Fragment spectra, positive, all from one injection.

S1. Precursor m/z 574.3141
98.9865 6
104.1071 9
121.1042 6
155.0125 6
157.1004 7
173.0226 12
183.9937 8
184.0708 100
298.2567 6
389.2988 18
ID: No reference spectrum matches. Formula: undetermined. Fragments with one fitting formula: 157.1004 C12H13+, 104.1071 C5H14NO+. Eluted at 409 s.

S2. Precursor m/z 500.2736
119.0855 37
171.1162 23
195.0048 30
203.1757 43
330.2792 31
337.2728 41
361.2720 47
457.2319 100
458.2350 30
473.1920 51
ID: Likely the lipid LPE 18:2 (C23H44NO7P, [M+Na]+). Eluted at 382 s.
Assigned peaks: 457.2319 C21H39NaO7P+ | 337.2728 C21H37O3+ | 330.2792 C22H36NO+ | 171.1162 C13H15+ | 119.0855 C9H11+

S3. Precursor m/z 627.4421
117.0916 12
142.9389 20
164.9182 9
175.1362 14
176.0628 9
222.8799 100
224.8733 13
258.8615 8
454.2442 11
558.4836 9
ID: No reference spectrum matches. Formula: undetermined. Fragments with one fitting formula: 117.0916 C6H13O2+. Eluted at 658 s.

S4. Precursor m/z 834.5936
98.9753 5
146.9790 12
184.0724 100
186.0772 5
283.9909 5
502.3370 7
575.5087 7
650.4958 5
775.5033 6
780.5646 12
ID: Best ion formula, uncertain: C48H85NO8P+. Class: Glycerophospholipids. Eluted at 548 s.
Assigned peaks: 780.5646 C48H79NO5P+ | 184.0724 C5H15NO4P+

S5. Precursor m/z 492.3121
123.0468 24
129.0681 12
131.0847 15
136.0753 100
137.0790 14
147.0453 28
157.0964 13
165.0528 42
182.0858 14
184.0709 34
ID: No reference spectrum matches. Formula: undetermined. Fragments with one fitting formula: 131.0847 C10H11+. Eluted at 450 s.

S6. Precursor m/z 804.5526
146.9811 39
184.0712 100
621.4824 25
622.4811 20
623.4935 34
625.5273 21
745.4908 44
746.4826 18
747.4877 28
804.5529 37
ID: Likely the lipid PC 38:7 (C46H78NO8P, [M+H]+). Eluted at 793 s.
Assigned peaks: 804.5529 precursor | 747.4877 C43H72O8P+ | 746.4826 C43H71O8P+• | 184.0712 C5H15NO4P+

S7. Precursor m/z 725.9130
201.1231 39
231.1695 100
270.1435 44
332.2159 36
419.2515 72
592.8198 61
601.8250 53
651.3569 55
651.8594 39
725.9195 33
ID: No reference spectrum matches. Formula: undetermined. Eluted at 287 s.

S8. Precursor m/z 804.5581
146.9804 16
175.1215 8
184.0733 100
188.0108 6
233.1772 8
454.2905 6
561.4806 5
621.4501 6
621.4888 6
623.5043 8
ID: Likely the lipid PC 38:7 (C46H78NO8P, [M+H]+). This scan alone may not settle the call. Eluted at 586 s.
Assigned peaks: 184.0733 C5H15NO4P+

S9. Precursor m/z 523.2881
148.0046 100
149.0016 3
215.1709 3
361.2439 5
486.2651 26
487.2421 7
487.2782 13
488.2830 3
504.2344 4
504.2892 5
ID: Best ion formula, uncertain: C26H45NNaO6S+. What was isolated is the M+1 isotope of that ion. Eluted at 300 s.

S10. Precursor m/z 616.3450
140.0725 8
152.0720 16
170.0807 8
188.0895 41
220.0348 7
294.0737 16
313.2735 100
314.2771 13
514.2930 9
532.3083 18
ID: C27H55NO12P+; most likely C27H54NO12P as [M+H]+. No structure assigned. Class: Glycerophospholipids. Eluted at 384 s.
Ranked candidates for C27H54NO12P [M+H]+: CCCCCCCCCCCCCCCC(=O)OCC(O)COP(=O)(O)OCCNCC1(O)OCC(O)C(O)C1O: 41% | CCCCCCCCCCCCCCCC(=O)OC(CO)COP(=O)(O)OCCNCC1(O)OCC(O)C(O)C1O: 13% | none of these: 46%
Assigned peaks: 514.2930 C26H45NO7P+ | 313.2735 C19H37O3+ | 220.0348 C7H11NO5P+ | 188.0895 C8H14NO4+ | 170.0807 C8H12NO3+

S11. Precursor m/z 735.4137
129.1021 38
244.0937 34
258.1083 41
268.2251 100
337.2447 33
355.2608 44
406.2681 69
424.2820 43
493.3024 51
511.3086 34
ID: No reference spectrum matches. Formula: undetermined. Eluted at 345 s.

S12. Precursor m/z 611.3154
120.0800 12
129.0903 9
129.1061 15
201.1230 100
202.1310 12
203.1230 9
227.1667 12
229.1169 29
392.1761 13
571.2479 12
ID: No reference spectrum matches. Formula: undetermined. Fragments with one fitting formula: 120.0800 C8H10N+. Eluted at 312 s.

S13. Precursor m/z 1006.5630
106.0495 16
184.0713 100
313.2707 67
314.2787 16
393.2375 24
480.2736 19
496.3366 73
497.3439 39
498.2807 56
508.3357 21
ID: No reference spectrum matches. Formula: undetermined. Fragments with one fitting formula: 106.0495 C3H8NO3+. Eluted at 392 s.

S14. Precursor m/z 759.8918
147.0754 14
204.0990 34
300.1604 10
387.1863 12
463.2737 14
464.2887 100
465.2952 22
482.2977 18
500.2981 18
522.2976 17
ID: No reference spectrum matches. Formula: undetermined. Fragments with one fitting formula: 147.0754 C5H11N2O3+. Eluted at 298 s.

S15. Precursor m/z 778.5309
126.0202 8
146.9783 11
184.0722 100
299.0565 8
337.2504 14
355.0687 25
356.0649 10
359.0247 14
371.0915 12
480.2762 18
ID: Best ion formula, uncertain: C44H77NO8P+. Eluted at 618 s.
Assigned peaks: 355.0687 C19H16O5P+ | 184.0722 C5H15NO4P+

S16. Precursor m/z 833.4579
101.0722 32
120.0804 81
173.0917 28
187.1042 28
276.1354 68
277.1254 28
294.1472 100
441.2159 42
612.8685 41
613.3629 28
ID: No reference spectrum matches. Formula: undetermined. Fragments with one fitting formula: 120.0804 C8H10N+. Possible markers: 120.0804 (phenylalanine immonium). Eluted at 342 s.

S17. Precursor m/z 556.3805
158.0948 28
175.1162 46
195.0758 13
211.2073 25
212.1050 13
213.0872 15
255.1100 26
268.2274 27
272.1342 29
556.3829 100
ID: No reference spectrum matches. Formula: undetermined. Eluted at 346 s.

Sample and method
Species: Mus musculus
Acquired on: maXis
Background: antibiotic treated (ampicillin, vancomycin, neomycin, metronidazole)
Health: healthy
Extract: methanol-water (7:3)
Method: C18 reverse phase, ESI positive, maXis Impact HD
Material: duodenum
Treatment: gavage of Taurocholic acid
Title: Antibiotic Mice All Tissue
